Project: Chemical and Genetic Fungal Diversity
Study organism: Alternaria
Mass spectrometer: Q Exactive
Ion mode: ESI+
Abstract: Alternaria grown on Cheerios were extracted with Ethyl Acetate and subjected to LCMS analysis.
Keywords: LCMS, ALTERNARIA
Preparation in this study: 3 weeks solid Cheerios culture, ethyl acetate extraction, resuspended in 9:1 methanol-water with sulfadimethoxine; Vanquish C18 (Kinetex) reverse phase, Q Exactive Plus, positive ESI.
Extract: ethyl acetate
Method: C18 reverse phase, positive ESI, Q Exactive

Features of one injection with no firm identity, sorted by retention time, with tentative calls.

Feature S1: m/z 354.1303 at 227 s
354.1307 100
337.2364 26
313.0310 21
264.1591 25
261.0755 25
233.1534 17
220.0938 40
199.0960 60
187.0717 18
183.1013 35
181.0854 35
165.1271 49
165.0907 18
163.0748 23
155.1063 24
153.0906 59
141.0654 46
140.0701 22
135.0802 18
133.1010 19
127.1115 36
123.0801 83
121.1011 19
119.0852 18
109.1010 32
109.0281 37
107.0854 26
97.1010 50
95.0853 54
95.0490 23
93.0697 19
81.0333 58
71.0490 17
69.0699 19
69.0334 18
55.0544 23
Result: Best ion formula, uncertain: C18H21NNaO5+. This ion alone may not settle the call. (p = 0.60).
Fragment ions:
- 354.1307 C18H21NNaO5+ precursor
- 261.0755 C14H13O5+ loss of C4H8NNa
- 233.1534 C15H21O2+ loss of C3NNaO3
- 220.0938 C10H15NNaO3+ loss of C8H6O2
- 199.0960 C10H15O4+ loss of C8H6NNaO
- 187.0717 C10H12NaO2+ loss of C8H9NO3
- 183.1013 C10H15O3+ loss of C8H6NNaO2
- 181.0854 C10H13O3+ loss of C8H8NNaO2
- 165.1271 C11H17O+ loss of C7H4NNaO4
- 165.0907 C10H13O2+ loss of C8H8NNaO3
- 163.0748 C10H11O2+ loss of C8H10NNaO3
- 155.1063 C9H15O2+ loss of C9H6NNaO3
- 153.0906 C9H13O2+
- 140.0701 C7H10NO2+
- 135.0802 C9H11O+
- 133.1010 C10H13+
- 127.1115 C8H15O+
- 123.0801 C8H11O+
- 121.1011 C9H13+
- 119.0852 C9H11+
- 109.1010 C8H13+
- 109.0281 C6H5O2+
- 107.0854 C8H11+
- 97.1010 C7H13+
- 95.0853 C7H11+
- 95.0490 C6H7O+
- 93.0697 C7H9+
- 81.0333 C5H5O+
- 71.0490 C4H7O+
- 69.0699 C5H9+
- 69.0334 C4H5O+
- 55.0544 C4H7+

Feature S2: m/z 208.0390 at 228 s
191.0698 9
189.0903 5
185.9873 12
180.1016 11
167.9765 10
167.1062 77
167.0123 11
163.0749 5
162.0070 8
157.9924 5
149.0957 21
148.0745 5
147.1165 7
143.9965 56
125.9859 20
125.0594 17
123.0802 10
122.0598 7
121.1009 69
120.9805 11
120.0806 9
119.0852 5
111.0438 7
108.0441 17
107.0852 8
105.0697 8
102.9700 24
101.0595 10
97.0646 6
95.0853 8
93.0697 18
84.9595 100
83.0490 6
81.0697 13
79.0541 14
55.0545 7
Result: Fragments with one fitting formula: 55.0545 C4H7+.

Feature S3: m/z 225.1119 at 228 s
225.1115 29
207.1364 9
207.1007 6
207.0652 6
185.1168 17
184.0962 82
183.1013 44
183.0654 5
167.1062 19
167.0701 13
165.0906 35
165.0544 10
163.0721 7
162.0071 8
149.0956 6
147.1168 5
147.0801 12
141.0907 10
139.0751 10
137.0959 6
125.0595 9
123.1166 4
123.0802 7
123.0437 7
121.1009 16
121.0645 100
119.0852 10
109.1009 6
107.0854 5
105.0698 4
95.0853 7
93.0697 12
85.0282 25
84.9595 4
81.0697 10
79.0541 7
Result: Likely formula C12H16O4 ([M+H]+, ion C12H17O4+). (p = 0.82).
Fragment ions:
- 225.1115 C12H17O4+ precursor
- 207.1007 C12H15O3+ loss of H2O
- 183.1013 C10H15O3+ loss of C2H2O
- 183.0654 C9H11O4+ loss of C3H6
- 167.1062 C10H15O2+ loss of C2H2O2
- 167.0701 C9H11O3+ loss of C3H6O
- 165.0906 C10H13O2+ loss of C2H4O2
- 165.0544 C9H9O3+ loss of C3H8O
- 149.0956 C10H13O+ loss of C2H4O3
- 147.1168 C11H15+ loss of CH2O4
- 147.0801 C10H11O+ loss of C2H6O3
- 141.0907 C8H13O2+ loss of C4H4O2
- 139.0751 C8H11O2+ loss of C4H6O2
- 137.0959 C9H13O+ loss of C3H4O3
- 125.0595 C7H9O2+ loss of C5H8O2
- 123.1166 C9H15+ loss of C3H2O4
- 123.0802 C8H11O+ loss of C4H6O3
- 123.0437 C7H7O2+ loss of C5H10O2
- 121.1009 C9H13+ loss of C3H4O4
- 121.0645 C8H9O+ loss of C4H8O3
- 119.0852 C9H11+ loss of C3H6O4
- 109.1009 C8H13+ loss of C4H4O4
- 107.0854 C8H11+ loss of C4H6O4
- 105.0698 C8H9+ loss of C4H8O4
- 95.0853 C7H11+ loss of C5H6O4
- 93.0697 C7H9+ loss of C5H8O4
- 85.0282 C4H5O2+ loss of C8H12O2
- 81.0697 C6H9+ loss of C6H8O4
- 79.0541 C6H7+ loss of C6H10O4
